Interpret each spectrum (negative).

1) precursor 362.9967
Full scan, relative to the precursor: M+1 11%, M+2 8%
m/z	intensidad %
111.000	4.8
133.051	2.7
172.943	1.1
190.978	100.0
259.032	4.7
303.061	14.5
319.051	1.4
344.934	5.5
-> Reads as inorganic or metal-containing ion. Observed at 1021 s. CE 35.

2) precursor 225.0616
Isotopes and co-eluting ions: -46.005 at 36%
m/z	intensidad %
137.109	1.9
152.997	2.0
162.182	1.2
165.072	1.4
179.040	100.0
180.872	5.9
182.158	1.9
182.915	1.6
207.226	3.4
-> Ion formula C7H13O8-; adduct and structure open. A better scan would help confirm this. Some main peaks are unassigned, so the spectrum may be mixed. Observed at 1030 s. CE 35.

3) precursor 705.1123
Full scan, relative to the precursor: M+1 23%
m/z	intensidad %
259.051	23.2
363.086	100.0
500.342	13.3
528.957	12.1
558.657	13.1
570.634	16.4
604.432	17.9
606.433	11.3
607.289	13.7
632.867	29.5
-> Candidate ion formulas, none certain: C28H32BrF2N2O12-, score 1.00. Observed at 1048 s. CE 35.

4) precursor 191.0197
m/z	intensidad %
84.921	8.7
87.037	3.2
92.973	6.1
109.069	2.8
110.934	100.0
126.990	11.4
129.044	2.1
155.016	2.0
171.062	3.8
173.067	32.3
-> Best ion formula, uncertain: C6H7O7-. A better scan would help confirm this. Some main peaks are unassigned, so the spectrum may be mixed. The spectrum may be mixed. Observed at 1041 s. CE 35.

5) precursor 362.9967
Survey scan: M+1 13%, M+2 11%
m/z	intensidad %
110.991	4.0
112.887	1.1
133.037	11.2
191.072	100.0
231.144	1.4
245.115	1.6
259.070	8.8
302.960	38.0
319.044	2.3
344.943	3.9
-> Reads as inorganic or metal-containing ion. A better scan would help confirm this. Observed at 1051 s. CE 35.

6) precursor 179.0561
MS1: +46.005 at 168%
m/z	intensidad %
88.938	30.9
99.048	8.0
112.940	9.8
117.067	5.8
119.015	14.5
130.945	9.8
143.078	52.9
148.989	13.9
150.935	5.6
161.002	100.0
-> Best ion formula, uncertain: C6H11O6-. Some main peaks are unassigned, so the spectrum may be mixed. Observed at 1059 s. CE 35.

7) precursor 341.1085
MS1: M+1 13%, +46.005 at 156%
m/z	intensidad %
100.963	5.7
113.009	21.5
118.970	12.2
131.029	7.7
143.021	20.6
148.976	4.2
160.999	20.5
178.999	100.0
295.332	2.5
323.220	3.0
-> Best ion formula, uncertain: C12H21O11-. Observed at 1038 s. CE 35.

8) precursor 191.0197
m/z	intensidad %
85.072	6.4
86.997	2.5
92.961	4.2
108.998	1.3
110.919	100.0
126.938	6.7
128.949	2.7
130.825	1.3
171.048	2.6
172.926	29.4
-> Reads as inorganic or metal-containing ion. The spectrum may be mixed. Observed at 1013 s. CE 35.

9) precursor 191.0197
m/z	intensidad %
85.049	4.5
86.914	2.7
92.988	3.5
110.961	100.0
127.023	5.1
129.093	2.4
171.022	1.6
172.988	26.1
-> Best ion formula, uncertain: C6H7O7-. Some main peaks are unassigned, so the spectrum may be mixed. The spectrum may be mixed. Observed at 1011 s. CE 35.

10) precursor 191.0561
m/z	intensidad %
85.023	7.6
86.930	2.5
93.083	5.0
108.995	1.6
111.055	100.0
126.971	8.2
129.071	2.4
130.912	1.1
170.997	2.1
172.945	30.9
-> Best ion formula, uncertain: C7H11O6-. Some main peaks are unassigned, so the spectrum may be mixed. The spectrum may be mixed. Observed at 1021 s. CE 35.

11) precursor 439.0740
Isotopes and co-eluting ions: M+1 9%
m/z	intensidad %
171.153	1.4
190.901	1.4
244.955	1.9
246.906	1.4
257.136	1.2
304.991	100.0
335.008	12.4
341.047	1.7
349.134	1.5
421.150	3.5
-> Candidate ion formulas, none certain: C14H20N2O12P-, score 0.11. Observed at 1033 s. CE 35.

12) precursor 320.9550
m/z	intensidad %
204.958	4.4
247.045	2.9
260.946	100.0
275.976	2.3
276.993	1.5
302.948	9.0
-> Reads as inorganic or metal-containing ion. Observed at 1011 s. CE 35.

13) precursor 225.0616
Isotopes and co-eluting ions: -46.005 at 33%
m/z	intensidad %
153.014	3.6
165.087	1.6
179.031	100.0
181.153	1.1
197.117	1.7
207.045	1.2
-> Best ion formula, uncertain: C7H13O8-. A better scan would help confirm this. Some main peaks are unassigned, so the spectrum may be mixed. Observed at 997 s. CE 35.

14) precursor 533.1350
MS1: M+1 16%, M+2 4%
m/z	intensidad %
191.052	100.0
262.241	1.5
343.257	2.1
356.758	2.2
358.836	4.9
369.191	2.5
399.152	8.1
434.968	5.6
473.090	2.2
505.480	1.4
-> Candidate ion formulas, none certain: C23H25N4O9S-, score 0.20. Observed at 1010 s. CE 35.

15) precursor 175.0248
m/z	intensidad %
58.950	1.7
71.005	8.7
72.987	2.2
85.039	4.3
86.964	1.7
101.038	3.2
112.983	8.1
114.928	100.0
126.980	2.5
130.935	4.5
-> Best ion formula, uncertain: C6H7O6-. A better scan would help confirm this. Some main peaks are unassigned, so the spectrum may be mixed. Observed at 1054 s. CE 35.

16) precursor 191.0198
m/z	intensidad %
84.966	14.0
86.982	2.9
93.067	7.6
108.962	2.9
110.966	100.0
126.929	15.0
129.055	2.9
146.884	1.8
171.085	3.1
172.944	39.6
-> Best ion formula, uncertain: C6H7O7-. Some main peaks are unassigned, so the spectrum may be mixed. The spectrum may be mixed. Observed at 1062 s. CE 35.

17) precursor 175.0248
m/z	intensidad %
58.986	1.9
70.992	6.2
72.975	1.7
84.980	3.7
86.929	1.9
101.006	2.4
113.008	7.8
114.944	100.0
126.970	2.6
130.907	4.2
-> Best ion formula, uncertain: C6H7O6-. A better scan would help confirm this. Some main peaks are unassigned, so the spectrum may be mixed. Observed at 1060 s. CE 35.

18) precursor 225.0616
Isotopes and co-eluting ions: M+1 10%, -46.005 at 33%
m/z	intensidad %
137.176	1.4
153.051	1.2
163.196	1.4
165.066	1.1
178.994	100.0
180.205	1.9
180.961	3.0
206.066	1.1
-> Ion formula C7H13O8-; adduct and structure open. A better scan would help confirm this. Some main peaks are unassigned, so the spectrum may be mixed. Observed at 1053 s. CE 35.

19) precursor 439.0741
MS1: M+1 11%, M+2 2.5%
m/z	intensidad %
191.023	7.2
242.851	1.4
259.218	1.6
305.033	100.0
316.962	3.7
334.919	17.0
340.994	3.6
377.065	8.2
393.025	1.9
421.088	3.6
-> Candidate ion formulas, none certain: C14H20N2O12P-, score 0.12. Observed at 996 s. CE 35.

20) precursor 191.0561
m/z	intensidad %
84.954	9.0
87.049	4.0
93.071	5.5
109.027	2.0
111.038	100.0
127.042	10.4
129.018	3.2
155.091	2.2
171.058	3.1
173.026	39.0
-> Best ion formula, uncertain: C7H11O6-. Some main peaks are unassigned, so the spectrum may be mixed. The spectrum may be mixed. Observed at 1050 s. CE 35.

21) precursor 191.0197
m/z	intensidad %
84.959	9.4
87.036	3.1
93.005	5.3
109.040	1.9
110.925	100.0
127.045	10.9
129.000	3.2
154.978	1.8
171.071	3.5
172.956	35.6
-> Best ion formula, uncertain: C6H7O7-. A better scan would help confirm this. Some main peaks are unassigned, so the spectrum may be mixed. The spectrum may be mixed. Observed at 1038 s. CE 35.

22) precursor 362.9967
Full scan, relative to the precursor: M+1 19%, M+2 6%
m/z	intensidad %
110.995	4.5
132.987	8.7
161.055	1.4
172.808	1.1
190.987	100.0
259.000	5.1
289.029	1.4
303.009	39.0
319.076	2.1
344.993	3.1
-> Reads as inorganic or metal-containing ion. A better scan would help confirm this. Observed at 1047 s. CE 35.

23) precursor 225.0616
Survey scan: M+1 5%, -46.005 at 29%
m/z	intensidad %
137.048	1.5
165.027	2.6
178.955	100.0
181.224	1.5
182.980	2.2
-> Ion formula C7H13O8-; adduct and structure open. A better scan would help confirm this. Some main peaks are unassigned, so the spectrum may be mixed. Observed at 1050 s. CE 35.

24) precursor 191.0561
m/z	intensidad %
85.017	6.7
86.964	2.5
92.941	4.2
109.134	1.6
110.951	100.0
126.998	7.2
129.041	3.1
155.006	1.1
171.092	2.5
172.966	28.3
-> Best ion formula, uncertain: C7H11O6-. Some main peaks are unassigned, so the spectrum may be mixed. The spectrum may be mixed. Observed at 1019 s. CE 35.

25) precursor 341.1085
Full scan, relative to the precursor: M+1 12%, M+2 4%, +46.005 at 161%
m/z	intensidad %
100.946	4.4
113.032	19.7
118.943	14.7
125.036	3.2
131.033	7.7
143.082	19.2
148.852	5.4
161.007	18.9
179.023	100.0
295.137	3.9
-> Best ion formula, uncertain: C12H21O11-. A better scan would help confirm this. Some main peaks are unassigned, so the spectrum may be mixed. Observed at 1035 s. CE 35.

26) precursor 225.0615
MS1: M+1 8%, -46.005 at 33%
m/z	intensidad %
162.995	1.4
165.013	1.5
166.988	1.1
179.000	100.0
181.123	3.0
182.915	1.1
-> Best ion formula, uncertain: C7H13O8-. Some main peaks are unassigned, so the spectrum may be mixed. Observed at 1024 s. CE 35.

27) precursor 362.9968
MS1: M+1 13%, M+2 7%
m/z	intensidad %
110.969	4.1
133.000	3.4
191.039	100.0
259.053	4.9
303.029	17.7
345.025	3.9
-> Reads as inorganic or metal-containing ion. A better scan would help confirm this. Observed at 1016 s. CE 35.

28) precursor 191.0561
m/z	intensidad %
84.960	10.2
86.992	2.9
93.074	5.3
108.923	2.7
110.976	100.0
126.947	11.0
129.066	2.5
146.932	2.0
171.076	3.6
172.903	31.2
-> Best ion formula, uncertain: C7H11O6-. Some main peaks are unassigned, so the spectrum may be mixed. The spectrum may be mixed. Observed at 1046 s. CE 35.

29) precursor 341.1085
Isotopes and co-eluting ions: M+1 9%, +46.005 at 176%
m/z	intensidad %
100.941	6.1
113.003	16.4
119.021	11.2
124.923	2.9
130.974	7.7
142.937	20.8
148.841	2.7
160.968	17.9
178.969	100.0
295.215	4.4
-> Best ion formula, uncertain: C12H21O11-. A better scan would help confirm this. Some main peaks are unassigned, so the spectrum may be mixed. Observed at 1008 s. CE 35.

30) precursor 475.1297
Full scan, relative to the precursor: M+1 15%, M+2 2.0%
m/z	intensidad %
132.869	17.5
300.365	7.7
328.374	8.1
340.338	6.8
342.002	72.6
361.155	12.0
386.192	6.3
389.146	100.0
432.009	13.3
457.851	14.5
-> Candidate ion formulas, none certain: C27H21F2N2O2S-, score 0.12. Observed at 1032 s. CE 35.

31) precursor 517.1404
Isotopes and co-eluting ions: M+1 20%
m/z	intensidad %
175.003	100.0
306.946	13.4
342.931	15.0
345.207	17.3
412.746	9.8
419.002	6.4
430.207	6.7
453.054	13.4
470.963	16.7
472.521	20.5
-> Best ion formula, uncertain: C18H29O17-. A better scan would help confirm this. Observed at 1067 s. CE 35.

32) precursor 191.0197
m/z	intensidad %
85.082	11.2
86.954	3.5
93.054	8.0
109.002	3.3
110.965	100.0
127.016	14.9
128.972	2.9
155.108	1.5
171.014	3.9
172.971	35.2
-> Reads as inorganic or metal-containing ion. The spectrum may be mixed. Observed at 1065 s. CE 35.

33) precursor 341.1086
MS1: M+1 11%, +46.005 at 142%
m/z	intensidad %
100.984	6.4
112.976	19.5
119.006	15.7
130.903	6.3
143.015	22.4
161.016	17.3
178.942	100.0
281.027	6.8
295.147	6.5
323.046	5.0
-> Best ion formula, uncertain: C12H21O11-. A better scan would help confirm this. Some main peaks are unassigned, so the spectrum may be mixed. Observed at 1014 s. CE 35.

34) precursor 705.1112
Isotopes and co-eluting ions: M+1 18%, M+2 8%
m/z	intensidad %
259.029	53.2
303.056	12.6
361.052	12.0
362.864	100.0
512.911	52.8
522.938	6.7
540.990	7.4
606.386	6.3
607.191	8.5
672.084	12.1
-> Candidate ion formulas, none certain: C28H32BrF2N2O12-, score 1.00. Observed at 1005 s. CE 35.

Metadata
Listed for the study as a whole: Petroselinum crispum, blank sample
Mass spectrometer: LTQ-FT (Thermo Fisher Scientific)
This injection: treatment: greenhouse grown; cultivar: Paramount; organism: Petroselinum crispum; tissue: shoot
Title: LC-MS analysis of parsley
